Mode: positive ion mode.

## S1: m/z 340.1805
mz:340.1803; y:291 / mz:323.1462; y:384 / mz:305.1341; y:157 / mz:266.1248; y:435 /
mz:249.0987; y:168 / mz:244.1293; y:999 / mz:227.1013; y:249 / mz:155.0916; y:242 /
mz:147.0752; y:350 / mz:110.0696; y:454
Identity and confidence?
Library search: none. Formula: undetermined. Small ions: 155.0916 C6H11N4O+, 147.0752 C5H11N2O3+. Eluted at 2.0 min.

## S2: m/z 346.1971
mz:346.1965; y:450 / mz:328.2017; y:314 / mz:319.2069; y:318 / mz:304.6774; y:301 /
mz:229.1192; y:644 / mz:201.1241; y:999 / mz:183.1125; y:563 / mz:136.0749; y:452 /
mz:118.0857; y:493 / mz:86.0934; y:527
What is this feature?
Ion formula probably C15H28N3O6+. Eluted at 2.0 min.

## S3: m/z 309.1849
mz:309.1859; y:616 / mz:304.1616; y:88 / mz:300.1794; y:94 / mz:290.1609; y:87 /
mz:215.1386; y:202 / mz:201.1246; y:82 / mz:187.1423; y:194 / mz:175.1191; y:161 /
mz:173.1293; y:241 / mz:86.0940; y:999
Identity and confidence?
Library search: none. Formula: undetermined. Eluted at 2.0 min.

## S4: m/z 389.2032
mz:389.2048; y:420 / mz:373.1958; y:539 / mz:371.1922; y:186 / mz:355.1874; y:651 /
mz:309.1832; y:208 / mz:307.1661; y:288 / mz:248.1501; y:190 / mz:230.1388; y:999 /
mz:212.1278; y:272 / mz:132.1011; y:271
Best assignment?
Composition C16H29N4O7+; not identified further. This scan alone may not settle the call. Eluted at 2.0 min.

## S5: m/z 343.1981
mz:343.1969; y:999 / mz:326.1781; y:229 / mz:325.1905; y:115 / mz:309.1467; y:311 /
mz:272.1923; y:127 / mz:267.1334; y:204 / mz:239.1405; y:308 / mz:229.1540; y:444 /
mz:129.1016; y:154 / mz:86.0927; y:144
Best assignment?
Ion formula probably C15H27N4O5+. This scan alone may not settle the call. Eluted at 2.0 min.

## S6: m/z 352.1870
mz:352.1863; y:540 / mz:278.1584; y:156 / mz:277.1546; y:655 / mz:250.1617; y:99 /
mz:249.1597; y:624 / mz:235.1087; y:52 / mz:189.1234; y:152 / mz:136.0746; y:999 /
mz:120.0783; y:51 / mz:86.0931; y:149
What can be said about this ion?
Tentatively Tyr-Leu-Gly, CC(C)CC(NC(=O)C(N)Cc1ccc(O)cc1)C(=O)NCC(=O)O or a related isomer (C17H25N3O5, [M+H]+). Eluted at 2.1 min.
Candidates for C17H25N3O5 [M+H]+, with the chance of each: Tyr-Leu-Gly, CC(C)CC(NC(=O)C(N)Cc1ccc(O)cc1)C(=O)NCC(=O)O (0.40) | Tyr-Ile-Gly, CCC(C)C(NC(=O)C(N)Cc1ccc(O)cc1)C(=O)NCC(=O)O (0.11) | not listed (0.49)
Annotated peaks: m/z 352.1863 C17H26N3O5+ precursor | m/z 277.1546 C15H21N2O3+ loss of C2H5NO2 | m/z 249.1597 C14H21N2O2+ loss of C3H5NO3 | m/z 189.1234 C8H17N2O3+ loss of C9H9NO2 | m/z 136.0746 C8H10NO+

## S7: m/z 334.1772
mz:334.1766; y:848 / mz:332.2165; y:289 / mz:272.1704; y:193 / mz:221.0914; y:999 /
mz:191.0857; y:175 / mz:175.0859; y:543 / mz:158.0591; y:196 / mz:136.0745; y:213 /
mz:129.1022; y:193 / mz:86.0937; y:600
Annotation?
Likely formula C17H23N3O4 ([M+H]+, ion C17H24N3O4+). This scan alone may not settle the call. Eluted at 2.1 min.
Annotated peaks: m/z 334.1766 C17H24N3O4+ precursor | m/z 221.0914 C11H13N2O3+ loss of C6H11NO | m/z 191.0857 C15H11+ loss of C2H13N3O4 | m/z 175.0859 C10H11N2O+ loss of C7H13NO3 | m/z 158.0591 C10H8NO+ loss of C7H16N2O3 | m/z 136.0745 C8H10NO+ loss of C9H14N2O3 | m/z 129.1022 C6H13N2O+

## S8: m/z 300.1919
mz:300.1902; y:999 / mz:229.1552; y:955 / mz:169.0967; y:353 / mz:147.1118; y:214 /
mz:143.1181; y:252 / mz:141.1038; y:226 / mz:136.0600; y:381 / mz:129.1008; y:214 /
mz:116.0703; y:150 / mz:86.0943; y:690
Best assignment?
Likely formula C14H25N3O4 ([M+H]+, ion C14H26N3O4+). Eluted at 2.1 min.

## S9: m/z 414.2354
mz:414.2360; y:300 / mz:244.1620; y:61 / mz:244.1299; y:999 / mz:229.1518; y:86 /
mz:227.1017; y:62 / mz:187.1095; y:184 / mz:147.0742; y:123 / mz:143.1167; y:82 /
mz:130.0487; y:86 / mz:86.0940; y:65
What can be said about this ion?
Likely formula C18H31N5O6 ([M+H]+, ion C18H32N5O6+). This scan alone may not settle the call. Eluted at 2.1 min.
Annotated peaks: m/z 414.2360 C18H32N5O6+ precursor | m/z 227.1017 C10H15N2O4+ loss of C8H17N3O2 | m/z 187.1095 C11H13N3+• | m/z 143.1167 C7H15N2O+ | m/z 130.0487 C5H8NO3+

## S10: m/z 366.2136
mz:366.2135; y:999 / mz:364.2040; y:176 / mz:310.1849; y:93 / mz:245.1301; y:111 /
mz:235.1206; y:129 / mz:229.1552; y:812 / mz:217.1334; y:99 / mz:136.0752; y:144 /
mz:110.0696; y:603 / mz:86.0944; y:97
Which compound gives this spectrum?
Ion formula probably C17H28N5O4+. Eluted at 2.1 min.

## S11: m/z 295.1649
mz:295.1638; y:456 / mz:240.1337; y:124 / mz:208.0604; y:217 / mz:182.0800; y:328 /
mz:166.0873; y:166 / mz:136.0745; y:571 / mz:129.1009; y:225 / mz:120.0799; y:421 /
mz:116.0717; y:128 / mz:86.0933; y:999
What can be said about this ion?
Likely formula C15H22N2O4 ([M+H]+, ion C15H23N2O4+). This scan alone may not settle the call. Eluted at 2.1 min.
Annotated peaks: m/z 295.1638 C15H23N2O4+ precursor | m/z 240.1337 C13H20O4+• | m/z 208.0604 C10H10NO4+ loss of C5H13N | m/z 182.0800 C9H12NO3+ loss of C6H11NO | m/z 136.0745 C8H10NO+ loss of C7H13NO3 | m/z 129.1009 C6H13N2O+ loss of C9H10O3 | m/z 120.0799 C8H10N+ loss of C7H13NO4

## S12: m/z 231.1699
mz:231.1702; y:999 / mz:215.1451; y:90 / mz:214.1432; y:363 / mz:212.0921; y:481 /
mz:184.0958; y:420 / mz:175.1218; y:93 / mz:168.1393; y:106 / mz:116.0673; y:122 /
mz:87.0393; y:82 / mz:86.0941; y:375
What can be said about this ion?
Composition C11H23N2O3+; not identified further. This scan alone may not settle the call. Eluted at 2.1 min.

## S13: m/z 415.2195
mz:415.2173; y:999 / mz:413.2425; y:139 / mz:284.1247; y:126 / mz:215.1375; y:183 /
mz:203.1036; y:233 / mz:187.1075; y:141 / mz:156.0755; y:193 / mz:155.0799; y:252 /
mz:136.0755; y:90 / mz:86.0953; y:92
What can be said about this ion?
Ion formula probably C18H31N4O7+. This scan alone may not settle the call. Eluted at 2.1 min.
Annotated peaks: m/z 415.2173 C18H31N4O7+ precursor | m/z 215.1375 C10H19N2O3+ | m/z 187.1075 C8H15N2O3+ | m/z 156.0755 C6H10N3O2+ | m/z 136.0755 C8H10NO+ | m/z 86.0953 C5H12N+

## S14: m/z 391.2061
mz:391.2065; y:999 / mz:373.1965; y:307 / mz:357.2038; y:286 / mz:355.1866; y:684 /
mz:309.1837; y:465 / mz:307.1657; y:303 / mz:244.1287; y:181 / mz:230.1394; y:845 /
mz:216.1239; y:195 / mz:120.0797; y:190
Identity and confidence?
Ion formula probably C17H31N2O8+. This scan alone may not settle the call. Eluted at 2.1 min.

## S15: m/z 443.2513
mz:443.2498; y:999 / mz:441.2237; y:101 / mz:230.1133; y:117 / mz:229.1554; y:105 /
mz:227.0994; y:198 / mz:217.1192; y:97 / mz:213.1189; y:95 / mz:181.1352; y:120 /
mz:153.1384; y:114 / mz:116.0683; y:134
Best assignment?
Ion formula probably C20H35N4O7+. This scan alone may not settle the call. Eluted at 2.2 min.
Annotated peaks: m/z 443.2498 C20H35N4O7+ precursor | m/z 230.1133 C9H16N3O4+ | m/z 217.1192 C12H15N3O+• | m/z 213.1189 C5H17N4O5+ | m/z 153.1384 C9H17N2+

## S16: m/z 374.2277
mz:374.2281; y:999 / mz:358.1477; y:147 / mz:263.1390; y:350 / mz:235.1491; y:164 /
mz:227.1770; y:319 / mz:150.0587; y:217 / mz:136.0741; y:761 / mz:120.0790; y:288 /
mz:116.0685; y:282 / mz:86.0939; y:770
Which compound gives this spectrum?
Ion formula probably C17H32N3O6+. This scan alone may not settle the call. Eluted at 2.2 min.

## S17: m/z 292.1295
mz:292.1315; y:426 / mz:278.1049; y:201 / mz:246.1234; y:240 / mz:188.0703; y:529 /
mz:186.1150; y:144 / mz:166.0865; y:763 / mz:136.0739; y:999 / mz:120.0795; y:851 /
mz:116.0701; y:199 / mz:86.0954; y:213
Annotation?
Ion formula probably C14H18N3O4+. This scan alone may not settle the call. Eluted at 2.2 min.
Annotated peaks: m/z 292.1315 C14H18N3O4+ precursor | m/z 246.1234 C13H16N3O2+ loss of CH2O2 | m/z 188.0703 C11H10NO2+ loss of C3H8N2O2 | m/z 186.1150 C12H14N2+• | m/z 166.0865 C9H12NO2+ loss of C5H6N2O2 | m/z 120.0795 C8H10N+ loss of C6H8N2O4 | m/z 116.0701 C5H10NO2+ loss of C9H8N2O2 | m/z 86.0954 C5H12N+

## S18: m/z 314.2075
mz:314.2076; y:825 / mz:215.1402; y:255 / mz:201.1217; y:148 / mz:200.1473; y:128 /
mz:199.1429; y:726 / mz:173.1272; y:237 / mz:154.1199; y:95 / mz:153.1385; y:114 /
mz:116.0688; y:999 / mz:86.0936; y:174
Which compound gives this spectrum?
Likely formula C15H27N3O4 ([M+H]+, ion C15H28N3O4+). Eluted at 2.2 min.
Annotated peaks: m/z 314.2076 C15H28N3O4+ precursor | m/z 215.1402 C13H17N3+• | m/z 201.1217 C9H17N2O3+ loss of C6H11NO | m/z 199.1429 C10H19N2O2+ loss of C5H9NO2 | m/z 173.1272 C8H17N2O2+ loss of C7H11NO2 | m/z 153.1385 C9H17N2+ loss of C6H11NO4

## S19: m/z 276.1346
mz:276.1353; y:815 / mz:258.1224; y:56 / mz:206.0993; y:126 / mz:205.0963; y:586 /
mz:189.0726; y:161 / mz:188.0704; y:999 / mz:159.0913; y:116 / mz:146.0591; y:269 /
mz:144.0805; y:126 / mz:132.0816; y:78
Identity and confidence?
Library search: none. Formula candidates: C14H18N3O3+ 0.95. If right, neutral C14H17N3O3, [M+H]+. Under C14H18N3O3+: main product ions: 258.1224 C14H16N3O2+, 205.0963 C11H13N2O2+, 188.0704 C11H10NO2+, 159.0913 C10H11N2+, 146.0591 C9H8NO+, 144.0805 C10H10N+. Eluted at 2.2 min.

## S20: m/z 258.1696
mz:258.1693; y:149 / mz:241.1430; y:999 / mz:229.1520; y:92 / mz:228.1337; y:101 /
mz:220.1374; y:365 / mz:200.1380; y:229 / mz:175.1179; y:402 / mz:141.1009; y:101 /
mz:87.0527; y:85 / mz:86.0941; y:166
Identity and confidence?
Ion formula probably C13H24NO4+. This spectrum alone may not be enough to confirm it. Much of the strong signal is not assigned to this ion. Eluted at 2.2 min.

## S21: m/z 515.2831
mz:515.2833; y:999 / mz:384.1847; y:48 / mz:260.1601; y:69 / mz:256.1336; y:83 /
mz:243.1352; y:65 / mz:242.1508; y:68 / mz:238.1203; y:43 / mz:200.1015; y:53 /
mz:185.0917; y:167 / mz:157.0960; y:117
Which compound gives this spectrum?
Ion formula probably C22H39N6O8+. Eluted at 2.2 min.
Candidates for C22H38N6O8 [M+H]+, with the chance of each: CC(C)CC(N)C(=O)NC(CO)C(=O)N1CCCC1C(=O)NC(C)C(=O)NC(CCC(N)=O)C(=O)O (0.07) | CC(C)CC(NC(=O)C(CCC(N)=O)NC(=O)C(C)NC(=O)C(CO)NC(=O)C1CCCN1)C(=O)O (in silico) (0.03) | not listed (0.90)
Annotated peaks: m/z 515.2833 C22H39N6O8+ precursor | m/z 384.1847 C16H26N5O6+ loss of C6H13NO2 | m/z 260.1601 C11H22N3O4+ | m/z 243.1352 C12H15N6+ | m/z 200.1015 C8H14N3O3+ | m/z 185.0917 C8H13N2O3+ | m/z 157.0960 C7H13N2O2+

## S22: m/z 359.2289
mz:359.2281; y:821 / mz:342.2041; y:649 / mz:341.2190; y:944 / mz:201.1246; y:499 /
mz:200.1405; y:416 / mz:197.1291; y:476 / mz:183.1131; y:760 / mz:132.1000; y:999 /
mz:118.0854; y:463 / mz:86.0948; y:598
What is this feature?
Likely formula C16H30N4O5 ([M+H]+, ion C16H31N4O5+). This scan alone may not settle the call. Eluted at 2.3 min.
Annotated peaks: m/z 359.2281 C16H31N4O5+ precursor | m/z 183.1131 C9H15N2O2+ loss of C7H16N2O3 | m/z 118.0854 C5H12NO2+

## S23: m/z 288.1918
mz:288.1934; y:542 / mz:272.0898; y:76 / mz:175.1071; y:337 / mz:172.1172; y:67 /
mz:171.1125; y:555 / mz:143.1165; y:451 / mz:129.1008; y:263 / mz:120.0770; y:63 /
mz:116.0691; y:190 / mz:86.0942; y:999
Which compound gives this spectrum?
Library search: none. Formula: undetermined. Small ions: 171.1125 C8H15N2O2+. Eluted at 2.3 min.

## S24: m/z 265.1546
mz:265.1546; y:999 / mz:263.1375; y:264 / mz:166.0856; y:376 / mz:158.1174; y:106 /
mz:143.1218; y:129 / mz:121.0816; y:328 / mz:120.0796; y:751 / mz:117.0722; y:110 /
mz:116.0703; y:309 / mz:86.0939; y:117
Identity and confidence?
Likely formula C14H20N2O3 ([M+H]+, ion C14H21N2O3+). Likely class: Carboxylic acids and derivatives. Eluted at 2.3 min.
Candidates for C14H20N2O3 [M+H]+, with the chance of each: 2-(5-aminopentanoylamino)-3-phenylpropanoic acid, NCCCCC(=O)NC(Cc1ccccc1)C(=O)O (0.21) | Valylphenylalanine, CC(C)C(N)C(=O)NC(Cc1ccccc1)C(=O)O (0.07) | Phenamide, CC(C)(N)CC(=O)NC(Cc1ccccc1)C(=O)O (0.04) | not listed (0.68)
Annotated peaks: m/z 265.1546 C14H21N2O3+ precursor | m/z 166.0856 C9H12NO2+ loss of C5H9NO | m/z 158.1174 C8H16NO2+ loss of C6H5NO | m/z 120.0796 C8H10N+ loss of C6H11NO3 | m/z 116.0703 C5H10NO2+ loss of C9H11NO

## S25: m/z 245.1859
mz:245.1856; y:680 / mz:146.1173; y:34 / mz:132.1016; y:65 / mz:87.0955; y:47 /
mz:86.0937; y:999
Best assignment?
Composition C12H25N2O3+; not identified further. This scan alone may not settle the call. Much of the strong signal is not assigned to this ion. Eluted at 2.4 min.

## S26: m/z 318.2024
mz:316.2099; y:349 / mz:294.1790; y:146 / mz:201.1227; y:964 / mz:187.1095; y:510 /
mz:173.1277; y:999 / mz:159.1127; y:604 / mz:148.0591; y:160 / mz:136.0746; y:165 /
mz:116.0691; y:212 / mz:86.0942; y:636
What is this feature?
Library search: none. Formula: undetermined. Eluted at 2.4 min.

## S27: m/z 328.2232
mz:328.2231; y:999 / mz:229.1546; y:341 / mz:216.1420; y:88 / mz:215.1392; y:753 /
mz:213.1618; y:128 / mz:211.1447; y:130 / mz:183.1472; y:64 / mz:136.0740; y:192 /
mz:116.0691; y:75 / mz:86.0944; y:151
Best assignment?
Likely formula C16H29N3O4 ([M+H]+, ion C16H30N3O4+). This scan alone may not settle the call. Eluted at 2.5 min.
Annotated peaks: m/z 328.2231 C16H30N3O4+ precursor | m/z 229.1546 C11H21N2O3+ loss of C5H9NO | m/z 215.1392 C10H19N2O3+ loss of C6H11NO

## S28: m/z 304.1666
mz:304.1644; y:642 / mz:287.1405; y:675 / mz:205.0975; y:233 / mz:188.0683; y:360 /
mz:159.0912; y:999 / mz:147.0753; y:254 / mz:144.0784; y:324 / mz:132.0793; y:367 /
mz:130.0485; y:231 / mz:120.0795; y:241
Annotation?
Tentatively Val-trp, CC(C)C(N)C(=O)NC(Cc1c[nH]c2ccccc12)C(=O)O or a related isomer (C16H21N3O3, [M+H]+). This scan alone may not settle the call. Eluted at 2.5 min.
Candidates for C16H21N3O3 [M+H]+, with the chance of each: Val-trp, CC(C)C(N)C(=O)NC(Cc1c[nH]c2ccccc12)C(=O)O (0.31) | 2-(2-aminopentanoylamino)-3-(1H-indol-3-yl)propanoic acid, CCCC(N)C(=O)NC(Cc1c[nH]c2ccccc12)C(=O)O (0.20) | tryptophylvaline, CC(C)C(NC(=O)C(N)Cc1c[nH]c2ccccc12)C(=O)O (0.05) | not listed (0.44)
Annotated peaks: m/z 304.1644 C16H22N3O3+ precursor | m/z 159.0912 C10H11N2+ loss of C6H11NO3 | m/z 147.0753 C5H11N2O3+ loss of C11H11N | m/z 132.0793 C9H10N+ loss of C7H12N2O3 | m/z 130.0485 C5H8NO3+ loss of C11H14N2 | m/z 120.0795 C8H10N+ loss of C8H12N2O3

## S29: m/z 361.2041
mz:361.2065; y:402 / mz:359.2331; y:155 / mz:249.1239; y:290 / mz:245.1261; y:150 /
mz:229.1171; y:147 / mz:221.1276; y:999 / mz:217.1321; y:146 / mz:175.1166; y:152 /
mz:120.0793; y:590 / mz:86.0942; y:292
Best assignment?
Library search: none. Formula: undetermined. Eluted at 2.5 min.

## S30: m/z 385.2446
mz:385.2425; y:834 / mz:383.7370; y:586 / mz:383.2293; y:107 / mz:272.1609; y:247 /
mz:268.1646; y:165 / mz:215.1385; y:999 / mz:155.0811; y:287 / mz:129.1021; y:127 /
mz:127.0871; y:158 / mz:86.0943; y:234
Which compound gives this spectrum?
Ion formula probably C18H33N4O5+. Eluted at 2.5 min.
Annotated peaks: m/z 385.2425 C18H33N4O5+ precursor | m/z 268.1646 C13H22N3O3+ loss of C5H11NO2 | m/z 215.1385 C10H19N2O3+ loss of C8H14N2O2 | m/z 155.0811 C7H11N2O2+ | m/z 129.1021 C6H13N2O+ | m/z 127.0871 C6H11N2O+

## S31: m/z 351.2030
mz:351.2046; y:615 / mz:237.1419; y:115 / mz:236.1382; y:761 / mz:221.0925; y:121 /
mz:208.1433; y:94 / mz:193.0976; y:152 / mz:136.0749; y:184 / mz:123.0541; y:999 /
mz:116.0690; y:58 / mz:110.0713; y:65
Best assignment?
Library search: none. Formula candidates: C17H27N4O4+ 0.11. Eluted at 2.5 min.

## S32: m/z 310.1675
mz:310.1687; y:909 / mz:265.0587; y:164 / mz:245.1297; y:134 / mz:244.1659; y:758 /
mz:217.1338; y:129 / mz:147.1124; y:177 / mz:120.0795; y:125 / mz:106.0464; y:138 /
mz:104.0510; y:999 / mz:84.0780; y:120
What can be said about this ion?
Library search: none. Formula: undetermined. Eluted at 2.6 min.

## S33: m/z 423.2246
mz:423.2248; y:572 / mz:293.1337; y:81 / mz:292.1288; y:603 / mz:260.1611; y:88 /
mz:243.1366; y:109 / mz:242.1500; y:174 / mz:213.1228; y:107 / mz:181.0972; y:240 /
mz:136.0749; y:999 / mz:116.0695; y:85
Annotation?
Tentatively Tyr-Gln-Leu, CC(C)CC(NC(=O)C(CCC(N)=O)NC(=O)C(N)Cc1ccc(O)cc1)C(=O)O or a related isomer (C20H30N4O6, [M+H]+). Likely class: Carboxylic acids and derivatives. Eluted at 2.6 min.
Candidates for C20H30N4O6 [M+H]+, with the chance of each: Tyr-Gln-Leu, CC(C)CC(NC(=O)C(CCC(N)=O)NC(=O)C(N)Cc1ccc(O)cc1)C(=O)O (0.34) | Tyr-Gln-Ile, CCC(C)C(NC(=O)C(CCC(N)=O)NC(=O)C(N)Cc1ccc(O)cc1)C(=O)O (0.11) | not listed (0.55)
Annotated peaks: m/z 423.2248 C20H31N4O6+ precursor | m/z 292.1288 C14H18N3O4+ loss of C6H13NO2 | m/z 243.1366 C16H19O2+ loss of C4H12N4O4 | m/z 242.1500 C11H20N3O3+ loss of C9H11NO3 | m/z 213.1228 C10H17N2O3+ | m/z 181.0972 C9H13N2O2+ | m/z 136.0749 C8H10NO+ | m/z 116.0695 C5H10NO2+

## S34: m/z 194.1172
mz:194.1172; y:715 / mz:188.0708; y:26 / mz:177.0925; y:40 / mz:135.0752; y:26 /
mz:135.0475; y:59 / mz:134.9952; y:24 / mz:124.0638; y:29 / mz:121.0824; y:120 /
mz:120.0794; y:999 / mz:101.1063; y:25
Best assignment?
Likely formula C11H15NO2 ([M+H]+, ion C11H16NO2+). This scan alone may not settle the call. Eluted at 2.6 min.
Annotated peaks: m/z 194.1172 C11H16NO2+ precursor | m/z 120.0794 C8H10N+ loss of C3H6O2

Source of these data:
Organism: Mus musculus
MS platform: maXis
Preparation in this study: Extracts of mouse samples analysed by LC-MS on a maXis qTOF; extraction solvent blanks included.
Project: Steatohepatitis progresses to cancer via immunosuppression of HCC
